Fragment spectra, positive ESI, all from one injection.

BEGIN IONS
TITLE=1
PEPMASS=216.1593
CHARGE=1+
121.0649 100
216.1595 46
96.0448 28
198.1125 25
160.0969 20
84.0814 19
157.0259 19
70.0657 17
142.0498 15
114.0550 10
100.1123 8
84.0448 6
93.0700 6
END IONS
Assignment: Likely formula C11H21NO3 ([M+H]+, ion C11H22NO3+). Confidence 0.85. tR 0.8 min.
Fragment ions: 70.0657 = C4H8N+ | 84.0448 = C4H6NO+ | 84.0814 = C5H10N+ | 93.0700 = C7H9+ | 96.0448 = C5H6NO+ | 100.1123 = C6H14N+ | 114.0550 = C5H8NO2+ | 121.0649 = C8H9O+ (loss of C3H13NO2) | 160.0969 = C7H14NO3+ (loss of C4H8) | 216.1595 = precursor
Chance of each structure for C11H21NO3 [M+H]+: CC(=O)CC(C)NC(CC(C)C)C(=O)O 0.08 | CCC=CCCCNC(C(=O)O)C(C)O 0.05 | CCC(C)C(NC(C)CC(C)=O)C(=O)O 0.03 | other 0.84

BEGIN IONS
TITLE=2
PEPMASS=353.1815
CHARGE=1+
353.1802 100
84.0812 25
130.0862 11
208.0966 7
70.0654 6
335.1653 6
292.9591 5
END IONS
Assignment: By mass alone: 130.0862 C6H12NO2+, 84.0812 C5H10N+, 70.0654 C4H8N+. Formula candidates: C16H25N4O5+, score 0.43. tR 0.8 min.

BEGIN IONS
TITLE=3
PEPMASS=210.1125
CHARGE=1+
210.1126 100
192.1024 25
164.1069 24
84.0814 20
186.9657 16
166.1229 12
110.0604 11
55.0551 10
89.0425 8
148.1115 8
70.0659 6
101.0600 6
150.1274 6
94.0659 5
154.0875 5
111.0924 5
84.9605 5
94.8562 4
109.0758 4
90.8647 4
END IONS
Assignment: Likely formula C11H15NO3 ([M+H]+, ion C11H16NO3+). Confidence 0.89. tR 0.8 min.
Fragment ions: 55.0551 = C4H7+ | 70.0659 = C4H8N+ | 84.0814 = C5H10N+ | 94.0659 = C6H8N+ | 101.0600 = C5H9O2+ | 110.0604 = C6H8NO+ | 148.1115 = C10H14N+ (loss of CH2O3) | 154.0875 = C8H12NO2+ (loss of C3H4O) | 164.1069 = C10H14NO+ (loss of CH2O2) | 166.1229 = C10H16NO+ (loss of CO2) | 192.1024 = C11H14NO2+ (loss of H2O) | 210.1126 = precursor

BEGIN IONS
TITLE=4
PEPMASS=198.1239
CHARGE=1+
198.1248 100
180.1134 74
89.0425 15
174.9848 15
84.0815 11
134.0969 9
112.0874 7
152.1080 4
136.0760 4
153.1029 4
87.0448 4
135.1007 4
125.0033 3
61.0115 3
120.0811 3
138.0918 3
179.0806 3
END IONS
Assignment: Likely formula C9H15N3O2 ([M+H]+, ion C9H16N3O2+). Confidence 0.80. tR 0.9 min.
Fragment ions: 84.0815 = C5H10N+ | 87.0448 = C4H7O2+ | 112.0874 = C5H10N3+ (loss of C4H6O2) | 120.0811 = C8H10N+ (loss of CH6N2O2) | 136.0760 = C8H10NO+ (loss of CH6N2O) | 138.0918 = C8H12NO+ (loss of CH4N2O) | 153.1029 = C8H13N2O+ (loss of CH3NO) | 180.1134 = C9H14N3O+ (loss of H2O) | 198.1248 = precursor
Chance of each structure for C9H15N3O2 [M+H]+: O=C(O)CCCNCCc1cnc[nH]1 (in silico) 0.19 | other 0.81

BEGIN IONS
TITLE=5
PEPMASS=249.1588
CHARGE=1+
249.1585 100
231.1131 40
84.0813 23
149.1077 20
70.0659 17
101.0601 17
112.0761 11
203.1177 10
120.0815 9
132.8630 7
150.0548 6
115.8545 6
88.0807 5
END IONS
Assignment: Precursor loses C2H6O to 203.1177. By mass alone: 149.1077 C9H13N2+, 120.0815 C8H10N+, 112.0761 C6H10NO+, 101.0601 C5H9O2+, 84.0813 C5H10N+, 70.0659 C4H8N+. tR 0.9 min.

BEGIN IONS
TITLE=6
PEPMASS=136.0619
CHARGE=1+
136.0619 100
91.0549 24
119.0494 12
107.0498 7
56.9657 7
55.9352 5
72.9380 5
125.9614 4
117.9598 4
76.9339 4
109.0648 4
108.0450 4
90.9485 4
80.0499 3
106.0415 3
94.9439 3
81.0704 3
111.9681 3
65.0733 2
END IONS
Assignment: Best ion formula, uncertain: C5H6N5+. A better scan would help confirm this. tR 0.9 min.

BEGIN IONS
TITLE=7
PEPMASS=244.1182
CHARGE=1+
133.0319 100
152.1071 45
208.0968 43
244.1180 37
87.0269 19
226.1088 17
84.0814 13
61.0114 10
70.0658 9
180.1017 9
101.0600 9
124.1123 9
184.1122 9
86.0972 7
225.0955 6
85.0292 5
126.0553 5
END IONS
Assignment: Best ion formula, uncertain: C11H18NO5+. Another ion of the same compound would help confirm this. tR 0.9 min.

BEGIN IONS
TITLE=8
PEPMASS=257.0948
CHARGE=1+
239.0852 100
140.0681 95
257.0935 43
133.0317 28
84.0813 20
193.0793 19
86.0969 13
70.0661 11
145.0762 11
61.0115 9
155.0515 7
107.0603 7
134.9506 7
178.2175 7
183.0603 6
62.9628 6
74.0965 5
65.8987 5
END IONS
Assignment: Precursor loses H2O to 239.0852, CH2O2 + H2O to 193.0793. By mass alone: 107.0603 C6H7N2+, 86.0969 C5H12N+, 84.0813 C5H10N+, 74.0965 C4H12N+. tR 0.9 min.

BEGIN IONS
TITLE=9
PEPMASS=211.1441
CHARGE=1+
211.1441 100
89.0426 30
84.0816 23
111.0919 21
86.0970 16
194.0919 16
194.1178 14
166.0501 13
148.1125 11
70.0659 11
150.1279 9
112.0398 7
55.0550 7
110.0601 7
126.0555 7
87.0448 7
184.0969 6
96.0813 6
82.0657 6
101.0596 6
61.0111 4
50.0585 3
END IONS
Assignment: The ion is C11H19N2O2+. Confidence 0.98. tR 0.9 min.
Fragment ions: 55.0550 = C4H7+ | 70.0659 = C4H8N+ | 82.0657 = C5H8N+ | 84.0816 = C5H10N+ | 86.0970 = C5H12N+ | 87.0448 = C4H7O2+ | 96.0813 = C6H10N+ | 101.0596 = C5H9O2+ | 110.0601 = C6H8NO+ | 111.0919 = C6H11N2+ | 112.0398 = C5H6NO2+ (loss of C6H13N) | 126.0555 = C6H8NO2+ (loss of C5H11N) | 148.1125 = C10H14N+ (loss of CH5NO2) | 150.1279 = C10H16N+ (loss of CH3NO2) | 194.1178 = C11H16NO2+ (loss of NH3) | 211.1441 = precursor

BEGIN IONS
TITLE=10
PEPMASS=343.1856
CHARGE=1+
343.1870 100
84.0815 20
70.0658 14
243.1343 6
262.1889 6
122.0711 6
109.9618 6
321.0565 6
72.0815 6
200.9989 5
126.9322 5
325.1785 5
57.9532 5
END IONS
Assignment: Best ion formula, uncertain: C17H23N6O2+. A better scan would help confirm this. Confidence 0.65. tR 0.9 min.
Fragment ions: 70.0658 = C4H8N+ | 72.0815 = C4H10N+ | 84.0815 = C5H10N+ | 122.0711 = C6H8N3+ | 325.1785 = C17H21N6O+ (loss of H2O) | 343.1870 = precursor
Chance of each structure for C17H22N6O2 [M+H]+: NC(N)=NCCCC1NC(=O)C(Cc2c[nH]c3ccccc23)NC1=O 0.30 | other 0.70

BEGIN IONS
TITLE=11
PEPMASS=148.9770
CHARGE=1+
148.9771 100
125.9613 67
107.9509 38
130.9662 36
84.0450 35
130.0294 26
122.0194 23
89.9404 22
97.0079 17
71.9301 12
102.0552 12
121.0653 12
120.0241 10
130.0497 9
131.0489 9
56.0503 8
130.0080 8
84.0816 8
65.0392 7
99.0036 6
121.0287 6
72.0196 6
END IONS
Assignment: Reads as iron adduct ion (FeC2H7NO3+). Confidence 0.97. tR 0.9 min.

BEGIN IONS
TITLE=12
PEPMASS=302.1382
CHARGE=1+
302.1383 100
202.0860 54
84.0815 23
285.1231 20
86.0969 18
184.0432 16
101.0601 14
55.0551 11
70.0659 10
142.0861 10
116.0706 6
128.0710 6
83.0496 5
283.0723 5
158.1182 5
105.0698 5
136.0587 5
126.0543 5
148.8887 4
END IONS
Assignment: Best ion formula, uncertain: C17H20NO4+. This spectrum alone may not be enough to confirm it. Confidence 0.77. tR 0.9 min.
Fragment ions: 55.0551 = C4H7+ | 70.0659 = C4H8N+ | 83.0496 = C5H7O+ | 84.0815 = C5H10N+ | 86.0969 = C5H12N+ | 101.0601 = C5H9O2+ | 105.0698 = C8H9+ | 116.0706 = C5H10NO2+ | 126.0543 = C6H8NO2+ | 128.0710 = C6H10NO2+ | 142.0861 = C7H12NO2+ | 202.0860 = C12H12NO2+ | 302.1383 = precursor
Chance of each structure for C17H19NO4 [M+H]+: CC(=O)C(=Cc1ccc2c(c1)OCO2)C(=O)N1CCCCC1 (in silico) 0.11 | other 0.89

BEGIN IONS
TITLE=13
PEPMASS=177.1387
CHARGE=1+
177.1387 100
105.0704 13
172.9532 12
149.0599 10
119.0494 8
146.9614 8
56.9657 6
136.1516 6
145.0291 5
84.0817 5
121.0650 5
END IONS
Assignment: Best ion formula, uncertain: C11H17N2+. Another ion of the same compound would help confirm this. tR 1.0 min.

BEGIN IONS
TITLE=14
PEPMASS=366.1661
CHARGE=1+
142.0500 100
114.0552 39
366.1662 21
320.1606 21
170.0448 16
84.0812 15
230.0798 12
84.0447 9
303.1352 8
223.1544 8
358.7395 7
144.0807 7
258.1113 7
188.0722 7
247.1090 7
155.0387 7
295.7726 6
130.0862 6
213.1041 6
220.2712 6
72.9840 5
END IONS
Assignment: Precursor loses CH2O2 to 320.1606. By mass alone: 144.0807 C10H10N+, 142.0500 C6H8NO3+, 114.0552 C5H8NO2+, 84.0812 C5H10N+, 84.0447 C4H6NO+. tR 1.0 min.

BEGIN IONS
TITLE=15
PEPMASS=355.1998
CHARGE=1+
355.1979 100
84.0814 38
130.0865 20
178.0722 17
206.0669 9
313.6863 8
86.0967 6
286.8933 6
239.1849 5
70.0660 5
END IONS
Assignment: By mass alone: 130.0865 C6H12NO2+, 86.0967 C5H12N+, 84.0814 C5H10N+. tR 1.0 min.

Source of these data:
Sample origin: Rattus norvegicus
Mass spectrometer: Q Exactive
Preparation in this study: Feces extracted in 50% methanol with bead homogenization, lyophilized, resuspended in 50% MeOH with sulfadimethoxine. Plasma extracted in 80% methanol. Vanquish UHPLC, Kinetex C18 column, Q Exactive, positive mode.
Latitude and longitude as deposited: 42.06 N, 87.67 W
Treatment: prebiotic diet (GOS and polydextrose)
Method: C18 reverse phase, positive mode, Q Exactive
Strain: Sprague Dawley
Extract: methanol-water methanol-water (1:1)
Time: time point 1
Material: feces
Study: ONR Primary - Stool and Plasma
